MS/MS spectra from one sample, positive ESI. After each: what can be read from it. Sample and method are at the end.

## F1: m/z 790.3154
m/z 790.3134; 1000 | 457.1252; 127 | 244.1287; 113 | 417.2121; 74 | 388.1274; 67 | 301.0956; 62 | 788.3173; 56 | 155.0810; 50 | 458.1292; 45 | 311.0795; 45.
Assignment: No formula scored well. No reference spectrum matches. Retention time: 3.5 min.

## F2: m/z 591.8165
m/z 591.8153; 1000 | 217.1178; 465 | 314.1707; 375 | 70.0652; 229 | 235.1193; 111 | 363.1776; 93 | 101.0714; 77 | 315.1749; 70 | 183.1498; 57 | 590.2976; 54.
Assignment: By mass alone: 101.0714 C4H9N2O+, 70.0652 C4H8N+. Commonly read as 70.0652 (proline immonium), though other structures fit. No formula scored well. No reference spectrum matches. Retention time: 3.1 min.

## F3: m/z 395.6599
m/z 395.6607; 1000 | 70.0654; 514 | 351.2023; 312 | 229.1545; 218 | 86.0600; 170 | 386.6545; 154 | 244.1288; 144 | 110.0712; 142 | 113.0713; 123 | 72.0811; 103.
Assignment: By mass alone: 113.0713 C5H9N2O+, 86.0600 C4H8NO+, 72.0811 C4H10N+, 70.0654 C4H8N+. Commonly read as 70.0654 (proline immonium), though other structures fit. No formula scored well. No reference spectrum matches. Retention time: 3.5 min.

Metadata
Organism: Burkholderia
Instrument: impact
Extract: solid-phase extraction
Time: 48 h
Medium: LB
Strain: Burkholderia cenocepacia K56-2
Study: Burkholderia trimethoprim LB
